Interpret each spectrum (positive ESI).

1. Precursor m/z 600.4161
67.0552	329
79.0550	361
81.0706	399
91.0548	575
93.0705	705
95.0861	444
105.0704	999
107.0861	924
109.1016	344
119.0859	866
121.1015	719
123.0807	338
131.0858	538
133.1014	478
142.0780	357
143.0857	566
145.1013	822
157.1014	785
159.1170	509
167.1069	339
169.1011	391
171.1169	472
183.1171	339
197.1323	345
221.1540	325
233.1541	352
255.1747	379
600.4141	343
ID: Fragments with one fitting formula: 171.1169 C13H15+, 169.1011 C13H13+, 159.1170 C12H15+, 157.1014 C12H13+, 145.1013 C11H13+, 143.0857 C11H11+, 133.1014 C10H13+, 131.0858 C10H11+, 123.0807 C8H11O+, 121.1015 C9H13+, 119.0859 C9H11+, 109.1016 C8H13+, 107.0861 C8H11+, 105.0704 C8H9+, 95.0861 C7H11+, 93.0705 C7H9+, 91.0548 C7H7+, 81.0706 C6H9+, 79.0550 C6H7+. Energy setting: 27.5.

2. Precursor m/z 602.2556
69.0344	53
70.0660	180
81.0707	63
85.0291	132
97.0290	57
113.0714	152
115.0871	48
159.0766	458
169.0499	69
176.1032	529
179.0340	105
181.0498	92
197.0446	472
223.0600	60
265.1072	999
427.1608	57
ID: Fragments with one fitting formula: 159.0766 C6H11N2O3+, 113.0714 C5H9N2O+, 97.0290 C5H5O2+, 85.0291 C4H5O2+, 81.0707 C6H9+. Energy setting: 27.5.

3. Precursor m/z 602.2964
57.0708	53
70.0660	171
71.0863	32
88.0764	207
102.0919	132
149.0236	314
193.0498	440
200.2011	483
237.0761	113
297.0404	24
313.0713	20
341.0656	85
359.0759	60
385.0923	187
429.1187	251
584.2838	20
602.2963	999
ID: Formula candidates: C32H44NO10+ (85% of fragment height). If C32H44NO10+: fragment formulas: 429.1187 C22H21O9+, 385.0923 C20H17O8+, 359.0759 C18H15O8+, 341.0656 C18H13O7+, 313.0713 C17H13O6+, 297.0404 C16H9O6+, 237.0761 C12H13O5+, 200.2011 C12H26NO+, 193.0498 C10H9O4+, 149.0236 C8H5O3+, 102.0919 C5H12NO+, 88.0764 C4H10NO+, 71.0863 C5H11+, 70.0660 C4H8N+, 57.0708 C4H9+. Energy setting: 27.5.

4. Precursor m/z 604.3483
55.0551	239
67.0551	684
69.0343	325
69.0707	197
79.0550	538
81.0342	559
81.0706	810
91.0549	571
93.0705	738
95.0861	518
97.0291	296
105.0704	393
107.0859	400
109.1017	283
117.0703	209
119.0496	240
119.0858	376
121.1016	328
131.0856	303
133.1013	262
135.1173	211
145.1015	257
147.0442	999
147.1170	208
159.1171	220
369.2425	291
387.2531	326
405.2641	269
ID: C33H50NO9+; most likely C33H46O9 as [M+NH4]+. No structure assigned. Energy setting: 27.5.
Peaks:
  405.2641 C24H37O5+
  387.2531 C24H35O4+
  369.2425 C24H33O3+
  159.1171 C12H15+
  147.1170 C11H15+
  147.0442 C9H7O2+
  145.1015 C11H13+
  135.1173 C10H15+
  133.1013 C10H13+
  131.0856 C10H11+
  121.1016 C9H13+
  119.0858 C9H11+
  119.0496 C8H7O+
  117.0703 C9H9+
  109.1017 C8H13+
  107.0859 C8H11+
  105.0704 C8H9+
  97.0291 C5H5O2+
  95.0861 C7H11+
  93.0705 C7H9+
  91.0549 C7H7+
  81.0706 C6H9+
  81.0342 C5H5O+
  79.0550 C6H7+
  69.0707 C5H9+
  69.0343 C4H5O+
  67.0551 C5H7+
  55.0551 C4H7+

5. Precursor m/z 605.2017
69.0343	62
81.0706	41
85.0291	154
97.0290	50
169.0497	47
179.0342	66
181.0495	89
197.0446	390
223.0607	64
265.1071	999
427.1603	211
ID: Formula candidates: C33H33O11+ (97% of fragment height). The first would be C33H32O11 as [M+H]+. If C33H33O11+: fragments: 265.1071 C14H17O5+, 223.0607 C11H11O5+, 197.0446 C9H9O5+, 181.0495 C9H9O4+, 179.0342 C9H7O4+, 169.0497 C8H9O4+, 97.0290 C5H5O2+, 85.0291 C4H5O2+, 81.0706 C6H9+, 69.0343 C4H5O+. Energy setting: 27.5.

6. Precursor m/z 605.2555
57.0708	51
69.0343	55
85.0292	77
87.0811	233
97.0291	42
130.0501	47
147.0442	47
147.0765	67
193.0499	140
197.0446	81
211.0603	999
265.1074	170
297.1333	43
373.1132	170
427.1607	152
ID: Formula candidates: C26H41N2O14+ (89% of fragment height). Fragments with one fitting formula: 147.0765 C5H11N2O3+, 87.0811 C5H11O+, 85.0292 C4H5O2+. Energy setting: 27.5.

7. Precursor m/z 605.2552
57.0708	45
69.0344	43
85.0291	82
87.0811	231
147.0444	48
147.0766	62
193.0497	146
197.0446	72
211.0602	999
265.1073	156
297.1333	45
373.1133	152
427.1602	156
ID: Formula candidates: C26H41N2O14+ (90% of fragment height). Fragments with one fitting formula: 147.0766 C5H11N2O3+, 87.0811 C5H11O+, 85.0291 C4H5O2+. Energy setting: 27.5.

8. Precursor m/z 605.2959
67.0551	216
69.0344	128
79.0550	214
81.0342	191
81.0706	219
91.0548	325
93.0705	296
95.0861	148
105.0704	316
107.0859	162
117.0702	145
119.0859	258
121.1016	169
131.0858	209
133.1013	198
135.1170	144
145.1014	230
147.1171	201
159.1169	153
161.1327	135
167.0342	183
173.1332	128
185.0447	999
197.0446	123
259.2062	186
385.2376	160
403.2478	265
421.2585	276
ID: Ion formula probably C32H45O11+. Energy setting: 27.5.
Peaks:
  421.2585 C24H37O6+
  403.2478 C24H35O5+
  385.2376 C24H33O4+
  259.2062 C18H27O+
  197.0446 C9H9O5+
  185.0447 C8H9O5+
  173.1332 C13H17+
  167.0342 C8H7O4+
  161.1327 C12H17+
  159.1169 C12H15+
  147.1171 C11H15+
  145.1014 C11H13+
  135.1170 C10H15+
  133.1013 C10H13+
  131.0858 C10H11+
  121.1016 C9H13+
  119.0859 C9H11+
  117.0702 C9H9+
  107.0859 C8H11+
  105.0704 C8H9+
  95.0861 C7H11+
  93.0705 C7H9+
  91.0548 C7H7+
  81.0706 C6H9+
  81.0342 C5H5O+
  79.0550 C6H7+
  69.0344 C4H5O+
  67.0551 C5H7+

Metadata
Species named by the depositors: Pleuropterus multiflorus
Instrument: Q Exactive
Data set: Reference metabolome of Pleuropterus multiflorus, several tissues, redundant spectra removed
